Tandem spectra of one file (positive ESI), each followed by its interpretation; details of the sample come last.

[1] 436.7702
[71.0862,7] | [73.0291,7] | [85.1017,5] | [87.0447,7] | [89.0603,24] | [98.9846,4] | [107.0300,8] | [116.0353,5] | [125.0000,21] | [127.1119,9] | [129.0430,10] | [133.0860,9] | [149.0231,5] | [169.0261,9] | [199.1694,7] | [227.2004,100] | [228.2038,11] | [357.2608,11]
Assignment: Small ions: 89.0603 C4H9O2+, 87.0447 C4H7O2+, 73.0291 C3H5O2+, 71.0862 C5H11+. Commonly read as 89.0603 (polyethylene glycol unit), though other structures fit. No formula scored well. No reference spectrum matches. Eluted at 24.9 min.

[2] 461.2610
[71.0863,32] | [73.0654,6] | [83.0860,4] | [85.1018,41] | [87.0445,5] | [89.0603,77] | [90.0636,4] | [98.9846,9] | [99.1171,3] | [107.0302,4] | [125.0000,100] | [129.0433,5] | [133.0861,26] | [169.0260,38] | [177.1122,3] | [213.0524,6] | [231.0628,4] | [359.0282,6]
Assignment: Small ions: 89.0603 C4H9O2+, 85.1018 C6H13+, 71.0863 C5H11+. Commonly read as 89.0603 (polyethylene glycol unit), though other structures fit. No formula scored well. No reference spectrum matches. Eluted at 24.9 min.

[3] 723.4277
[57.0708,15] [C4H9+] | [59.0499,15] [C3H7O+] | [69.0342,6] [C4H5O+] | [71.0863,18] [C5H11+] | [73.0291,7] [C3H5O2+] | [73.0656,6] [C4H9O+] | [85.1018,16] [C6H13+] | [87.0446,12] [C4H7O2+] | [89.0603,65] [C4H9O2+] | [98.9846,7] [C2H4KO2+] | [105.0339,22] [C7H5O+] | [113.0600,43] [C6H9O2+] | [125.0000,100] [C4H6KO2+] | [133.0860,16] | [169.0260,21] [C6H10KO3+] | [173.0598,9] | [288.2898,8] | [721.4716,6]
Assignment: Tentative composition C34H68KO13+. This ion alone may not settle the call. Eluted at 24.8 min.

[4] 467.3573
[57.0707,30] [C4H9+] | [59.0500,11] [C3H7O+] | [71.0863,27] [C5H11+] | [73.0291,10] [C3H5O2+] | [73.0655,8] [C4H9O+] | [83.0862,6] [C6H11+] | [85.1018,26] [C6H13+] | [87.0447,15] [C4H7O2+] | [89.0603,100] [C4H9O2+] | [101.0602,5] [C5H9O2+] | [105.0340,6] [C7H5O+] | [113.0600,6] [C6H9O2+] | [125.0001,15] | [133.0861,24] | [169.0261,6] | [199.1691,6] [C12H23O2+] | [227.2004,92] [C14H27O2+] | [228.2039,18]
Assignment: Tentative composition C24H51O8+. This ion alone may not settle the call. Eluted at 24.8 min.

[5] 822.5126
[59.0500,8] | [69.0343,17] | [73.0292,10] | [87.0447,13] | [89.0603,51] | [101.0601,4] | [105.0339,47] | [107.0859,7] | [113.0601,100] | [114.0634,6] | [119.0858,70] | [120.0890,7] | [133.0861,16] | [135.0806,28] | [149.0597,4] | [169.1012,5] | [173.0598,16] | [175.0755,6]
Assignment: Small ions: 89.0603 C4H9O2+, 87.0447 C4H7O2+, 73.0292 C3H5O2+, 59.0500 C3H7O+. Commonly read as 89.0603 (polyethylene glycol unit), though other structures fit. No formula scored well. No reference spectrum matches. Eluted at 24.8 min.

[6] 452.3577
[57.0706,3] | [59.0500,7] [C3H7O+] | [71.0861,2] | [73.0292,2] | [85.1017,1] | [87.0446,2] | [89.0603,5] [C4H9O2+] | [95.0860,1] | [103.0758,4] [C5H11O2+] | [109.1015,1] | [124.9999,3] | [133.0860,1] | [149.0234,2] | [199.1693,13] [C12H23O2+] | [227.2004,100] [C14H27O2+] | [228.2039,17] | [229.2064,1]
Assignment: Tentatively CCCCCCCCCCCC(=O)OCCOCCOCCOCCOCCOC or a related isomer (C23H46O7, [M+NH4]+). Class: Fatty Acyls. Eluted at 24.9 min.
Candidates for C23H46O7 [M+NH4]+, with the chance of each: CCCCCCCCCCCC(=O)OCCOCCOCCOCCOCCOC (42%); none of these (58%)

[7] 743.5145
[57.0707,14] [C4H9+] | [59.0500,34] [C3H7O+] | [69.0343,7] [C4H5O+] | [71.0862,10] [C5H11+] | [73.0292,13] [C3H5O2+] | [85.1018,11] [C6H13+] | [87.0446,14] [C4H7O2+] | [89.0603,60] [C4H9O2+] | [103.0758,17] [C5H11O2+] | [105.0339,23] [C7H5O+] | [113.0601,49] [C6H9O2+] | [125.0000,56] | [133.0861,18] | [169.0261,15] | [173.0601,8] | [227.2004,100] [C14H27O2+] | [228.2038,16] | [665.4413,10]
Assignment: Tentatively CCCCCCCCCCCC(=O)OCCOCCOCCOCCOCCOCCOCCOCCOCCOCCOCCOCCOC or a related isomer (C37H74O14, [M+H]+). Eluted at 24.9 min.
Candidates for C37H74O14 [M+H]+, with the chance of each: CCCCCCCCCCCC(=O)OCCOCCOCCOCCOCCOCCOCCOCCOCCOCCOCCOCCOC (57%); none of these (43%)

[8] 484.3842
[57.0707,19] [C4H9+] | [59.0500,22] [C3H7O+] | [71.0863,24] [C5H11+] | [73.0656,6] [C4H9O+] | [85.1018,25] [C6H13+] | [87.0447,13] [C4H7O2+] | [89.0603,100] [C4H9O2+] | [90.0636,5] | [104.1074,5] | [113.0599,6] [C6H9O2+] | [117.0912,6] [C6H13O2+] | [133.0860,30] | [177.1124,5] [C8H17O4+] | [184.0734,6] | [227.2003,80] [C14H27O2+] | [228.2040,17] | [257.9573,5] | [425.1371,5]
Assignment: Tentatively CCCCCCCCCCOCCOCCOCCOCCOCCOCCOCCO or a related isomer (C24H50O8, [M+NH4]+). Eluted at 24.8 min.
Candidates for C24H50O8 [M+NH4]+, with the chance of each: CCCCCCCCCCOCCOCCOCCOCCOCCOCCOCCO (21%); none of these (79%)

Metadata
Organism: Theonella swinhoei
Acquired on: Q Exactive
Study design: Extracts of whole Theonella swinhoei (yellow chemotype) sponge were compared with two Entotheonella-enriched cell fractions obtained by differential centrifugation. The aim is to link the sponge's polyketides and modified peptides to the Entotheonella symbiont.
This injection: strain: yellow chemotype
Dataset: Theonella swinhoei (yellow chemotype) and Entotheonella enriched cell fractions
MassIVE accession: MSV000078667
